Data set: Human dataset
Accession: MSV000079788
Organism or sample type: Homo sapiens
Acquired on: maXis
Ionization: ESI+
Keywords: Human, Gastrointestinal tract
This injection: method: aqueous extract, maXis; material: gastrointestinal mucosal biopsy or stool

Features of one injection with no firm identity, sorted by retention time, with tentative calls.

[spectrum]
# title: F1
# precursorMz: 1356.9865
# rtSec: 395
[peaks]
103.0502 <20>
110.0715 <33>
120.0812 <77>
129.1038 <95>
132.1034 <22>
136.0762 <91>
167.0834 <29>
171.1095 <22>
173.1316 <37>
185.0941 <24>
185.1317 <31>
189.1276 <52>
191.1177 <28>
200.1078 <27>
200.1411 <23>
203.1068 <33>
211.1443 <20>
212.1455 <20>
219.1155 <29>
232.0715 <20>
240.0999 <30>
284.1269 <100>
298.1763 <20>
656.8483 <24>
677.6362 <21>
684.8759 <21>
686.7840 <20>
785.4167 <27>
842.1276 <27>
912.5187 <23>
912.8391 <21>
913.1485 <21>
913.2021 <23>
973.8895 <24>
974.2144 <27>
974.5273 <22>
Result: Small ions: 136.0762 C8H10NO+. Often a marker: 136.0762 (tyrosine immonium); isomers are possible. No formula scored well. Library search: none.

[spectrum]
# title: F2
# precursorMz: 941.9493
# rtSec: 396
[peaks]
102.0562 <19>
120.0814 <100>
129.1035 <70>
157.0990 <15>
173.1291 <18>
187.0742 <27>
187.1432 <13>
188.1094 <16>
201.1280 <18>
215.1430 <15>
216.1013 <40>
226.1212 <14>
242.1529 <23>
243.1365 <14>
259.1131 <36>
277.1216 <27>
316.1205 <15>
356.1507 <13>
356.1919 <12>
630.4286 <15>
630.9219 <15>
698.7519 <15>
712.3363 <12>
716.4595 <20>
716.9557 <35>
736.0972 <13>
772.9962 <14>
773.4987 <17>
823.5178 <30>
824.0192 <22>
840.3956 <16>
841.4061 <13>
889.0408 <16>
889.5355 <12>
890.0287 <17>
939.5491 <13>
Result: No formula scored well. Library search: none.

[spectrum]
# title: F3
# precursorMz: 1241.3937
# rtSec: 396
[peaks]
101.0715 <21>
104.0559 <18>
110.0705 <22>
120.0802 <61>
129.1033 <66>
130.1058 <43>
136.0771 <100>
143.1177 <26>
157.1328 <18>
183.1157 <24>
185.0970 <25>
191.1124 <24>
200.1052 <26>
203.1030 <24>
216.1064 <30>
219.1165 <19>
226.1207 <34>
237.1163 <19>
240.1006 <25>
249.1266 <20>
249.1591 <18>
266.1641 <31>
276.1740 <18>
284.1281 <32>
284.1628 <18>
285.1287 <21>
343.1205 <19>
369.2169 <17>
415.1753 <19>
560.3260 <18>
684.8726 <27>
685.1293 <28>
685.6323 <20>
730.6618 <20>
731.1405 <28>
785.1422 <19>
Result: Small ions: 101.0715 C4H9N2O+. No formula scored well. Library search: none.

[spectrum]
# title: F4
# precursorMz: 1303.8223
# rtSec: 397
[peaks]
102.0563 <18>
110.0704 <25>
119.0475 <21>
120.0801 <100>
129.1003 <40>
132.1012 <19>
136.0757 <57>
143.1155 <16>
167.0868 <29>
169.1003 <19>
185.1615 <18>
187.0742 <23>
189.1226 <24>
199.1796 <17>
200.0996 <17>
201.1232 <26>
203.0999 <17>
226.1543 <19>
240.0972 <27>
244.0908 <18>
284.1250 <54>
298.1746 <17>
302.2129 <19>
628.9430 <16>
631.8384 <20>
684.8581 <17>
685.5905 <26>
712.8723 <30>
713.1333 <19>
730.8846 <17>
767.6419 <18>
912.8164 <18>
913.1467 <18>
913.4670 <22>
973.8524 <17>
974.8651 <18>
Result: A weak lead: PS 26:0, C32H62NO10P, [2M+H]+. This ion alone may not settle the call.
Peaks:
  298.1746 = C12H29NO5P+
  240.0972 = C8H19NO5P+
  226.1543 = C9H25NO3P+
  201.1232 = C9H17N2O3+
  199.1796 = C11H23N2O+
  189.1226 = C8H17N2O3+
  136.0757 = C8H10NO+
  132.1012 = C6H14NO2+
  119.0475 = C8H7O+

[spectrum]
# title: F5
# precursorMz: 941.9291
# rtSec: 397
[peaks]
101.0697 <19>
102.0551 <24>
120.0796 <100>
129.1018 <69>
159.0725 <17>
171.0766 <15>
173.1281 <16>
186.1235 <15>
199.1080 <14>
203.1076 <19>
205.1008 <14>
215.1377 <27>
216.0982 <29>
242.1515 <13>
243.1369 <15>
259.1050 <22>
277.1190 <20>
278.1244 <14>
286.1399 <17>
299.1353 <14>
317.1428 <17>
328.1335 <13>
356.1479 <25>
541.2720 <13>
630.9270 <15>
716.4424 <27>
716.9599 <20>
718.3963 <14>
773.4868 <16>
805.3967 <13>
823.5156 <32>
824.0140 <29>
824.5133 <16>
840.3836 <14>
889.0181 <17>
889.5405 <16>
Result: Small ions: 102.0551 C4H8NO2+, 101.0697 C4H9N2O+. No formula scored well. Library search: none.

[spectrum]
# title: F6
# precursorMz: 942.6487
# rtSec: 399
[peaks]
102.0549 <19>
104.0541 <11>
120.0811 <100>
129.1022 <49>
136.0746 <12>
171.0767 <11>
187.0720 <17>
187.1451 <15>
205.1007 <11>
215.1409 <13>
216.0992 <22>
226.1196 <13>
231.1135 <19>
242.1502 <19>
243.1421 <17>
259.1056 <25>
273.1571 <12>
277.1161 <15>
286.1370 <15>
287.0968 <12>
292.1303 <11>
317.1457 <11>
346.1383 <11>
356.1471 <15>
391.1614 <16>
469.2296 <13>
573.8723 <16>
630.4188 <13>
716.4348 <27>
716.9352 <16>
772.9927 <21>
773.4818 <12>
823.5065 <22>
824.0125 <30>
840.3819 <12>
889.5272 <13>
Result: Small ions: 102.0549 C4H8NO2+. No formula scored well. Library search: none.

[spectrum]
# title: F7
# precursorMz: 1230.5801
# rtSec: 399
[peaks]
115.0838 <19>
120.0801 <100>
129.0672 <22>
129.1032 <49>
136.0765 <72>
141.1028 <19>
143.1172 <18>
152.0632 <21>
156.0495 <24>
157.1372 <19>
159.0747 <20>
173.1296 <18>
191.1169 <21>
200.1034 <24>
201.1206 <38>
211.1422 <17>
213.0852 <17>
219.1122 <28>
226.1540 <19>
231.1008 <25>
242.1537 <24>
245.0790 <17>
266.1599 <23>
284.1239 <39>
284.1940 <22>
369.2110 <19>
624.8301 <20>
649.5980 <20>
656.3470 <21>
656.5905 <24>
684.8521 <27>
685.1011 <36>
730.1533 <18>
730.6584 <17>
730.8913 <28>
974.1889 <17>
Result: Small ions: 141.1028 C7H13N2O+, 136.0765 C8H10NO+. Often a marker: 136.0765 (tyrosine immonium); isomers are possible. No formula scored well. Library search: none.

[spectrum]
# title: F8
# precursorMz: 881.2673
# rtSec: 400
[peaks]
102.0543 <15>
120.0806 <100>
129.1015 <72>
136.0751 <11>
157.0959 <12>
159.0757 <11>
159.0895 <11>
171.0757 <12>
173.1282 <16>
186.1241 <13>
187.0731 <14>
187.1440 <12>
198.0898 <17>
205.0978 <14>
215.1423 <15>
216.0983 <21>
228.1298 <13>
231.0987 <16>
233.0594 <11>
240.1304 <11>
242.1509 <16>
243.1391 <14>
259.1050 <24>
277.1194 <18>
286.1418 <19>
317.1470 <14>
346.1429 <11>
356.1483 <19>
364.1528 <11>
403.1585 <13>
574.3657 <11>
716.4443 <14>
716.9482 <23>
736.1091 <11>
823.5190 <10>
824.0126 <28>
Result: Small ions: 102.0543 C4H8NO2+. No formula scored well. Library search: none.
